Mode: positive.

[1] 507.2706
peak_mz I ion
60.081 0.244 C3H10N+
70.065 0.585 C4H8N+
72.081 0.289 C4H10N+
81.070 0.236 C6H9+
85.028 0.627 C4H5O2+
86.096 0.907 C5H12N+
95.086 0.266 C7H11+
119.087 0.329
120.081 0.417 C8H10N+
121.101 0.250 C9H13+
126.022 0.812 C2H8NO3S+
144.104 0.242
180.102 0.315 C10H14NO2+
185.135 0.326 C11H21S+
203.144 0.261 C14H19O+
221.157 0.353 C11H25O2S+
382.259 0.608 C21H36NO5+
507.273 1.000 precursor
-> Likely formula C23H42N2O8S ([M+H]+, ion C23H43N2O8S+). (p = 0.74). Eluted at 193 s.
Structure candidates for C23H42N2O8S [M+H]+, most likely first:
  0.11 C[N+](C)(C)CC(CC(=O)[O-])OC(=O)CCCCCCCC=CCCCC(=O)NCCS(=O)(=O)O (in silico)
  0.89 something else

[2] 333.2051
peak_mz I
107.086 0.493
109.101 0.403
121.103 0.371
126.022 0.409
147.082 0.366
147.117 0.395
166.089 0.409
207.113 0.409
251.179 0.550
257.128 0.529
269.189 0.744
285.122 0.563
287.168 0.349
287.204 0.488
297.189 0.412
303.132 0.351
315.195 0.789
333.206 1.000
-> Ion formula C20H29O4+; adduct and structure open. This scan alone may not settle the call. Eluted at 193 s.

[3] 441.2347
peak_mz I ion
70.065 1.000 C4H8N+
71.069 0.049
72.081 0.129 C4H10N+
81.070 0.053 C6H9+
86.096 0.216 C5H12N+
95.086 0.063 C7H11+
107.087 0.059
109.101 0.051 C8H13+
116.072 0.051
120.081 0.058 C8H10N+
126.024 0.090
133.063 0.067
165.091 0.097 C10H13O2+
213.087 0.120 C9H13N2O4+
230.113 0.605 C9H16N3O4+
231.117 0.084
353.248 0.068
371.264 0.045
-> Likely formula C20H32N4O7 ([M+H]+, ion C20H33N4O7+). (p = 0.79). Eluted at 193 s.

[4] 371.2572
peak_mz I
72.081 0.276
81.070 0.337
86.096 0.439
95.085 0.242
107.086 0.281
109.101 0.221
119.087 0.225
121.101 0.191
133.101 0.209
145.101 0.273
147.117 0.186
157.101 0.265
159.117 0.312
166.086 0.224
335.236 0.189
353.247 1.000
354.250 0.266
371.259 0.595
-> Mass differences fit H2O to 353.247, 2 H2O to 335.236. Low-mass fragments fit 159.117 C12H15+, 157.101 C12H13+, 147.117 C11H15+, 145.101 C11H13+, 133.101 C10H13+, 121.101 C9H13+, 109.101 C8H13+, 107.086 C8H11+, 95.085 C7H11+, 86.096 C5H12N+, 81.070 C6H9+, 72.081 C4H10N+. No formula scored well. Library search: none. Eluted at 193 s.

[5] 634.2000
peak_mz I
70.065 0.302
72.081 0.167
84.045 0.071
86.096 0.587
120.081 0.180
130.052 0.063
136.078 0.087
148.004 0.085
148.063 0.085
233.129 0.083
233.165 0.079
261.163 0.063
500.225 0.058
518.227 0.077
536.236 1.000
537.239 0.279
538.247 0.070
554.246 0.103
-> Mass differences fit SO3 to 554.246. Low-mass fragments fit 120.081 C8H10N+, 86.096 C5H12N+, 84.045 C4H6NO+, 72.081 C4H10N+, 70.065 C4H8N+. No formula scored well. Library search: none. Eluted at 194 s.

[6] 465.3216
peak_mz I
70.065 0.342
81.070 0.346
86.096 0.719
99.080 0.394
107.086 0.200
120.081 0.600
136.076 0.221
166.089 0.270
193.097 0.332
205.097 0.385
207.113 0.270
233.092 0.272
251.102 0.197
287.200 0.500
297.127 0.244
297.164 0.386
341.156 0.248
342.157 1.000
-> Low-mass fragments fit 120.081 C8H10N+, 107.086 C8H11+, 86.096 C5H12N+, 81.070 C6H9+, 70.065 C4H8N+. No formula scored well. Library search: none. Eluted at 194 s.

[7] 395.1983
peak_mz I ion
70.065 0.127 C4H8N+
72.081 0.097 C4H10N+
81.070 0.104 C6H9+
86.097 0.293 C5H12N+
95.086 0.093 C7H11+
109.101 0.099 C8H13+
120.082 0.123
124.076 0.240 C7H10NO+
126.024 0.189
137.060 0.185 C8H9O2+
166.089 0.159
226.126 0.091
269.193 0.093
271.119 1.000 C16H17NO3+•
272.127 0.793 C16H18NO3+
273.130 0.112
331.195 0.089
395.197 0.486 precursor
-> Ion formula probably C23H27N2O4+. (p = 0.81). Eluted at 194 s.

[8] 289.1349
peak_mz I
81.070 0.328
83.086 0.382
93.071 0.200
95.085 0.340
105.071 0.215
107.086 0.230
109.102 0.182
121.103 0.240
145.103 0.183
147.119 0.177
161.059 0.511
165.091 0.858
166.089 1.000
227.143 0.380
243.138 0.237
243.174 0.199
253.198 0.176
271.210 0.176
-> Low-mass fragments fit 107.086 C8H11+, 95.085 C7H11+, 93.071 C7H9+, 83.086 C6H11+, 81.070 C6H9+. No formula scored well. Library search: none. Eluted at 195 s.

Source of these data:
Organism or sample type: Mus musculus
Instrument: Q Exactive
This injection: health: healthy; material: feces; medium: high-fat diet; time: age 12.5 weeks; treatment: air (control); method: RPLC positive mode Q Exactive; genotype: Ldlr knockout
Data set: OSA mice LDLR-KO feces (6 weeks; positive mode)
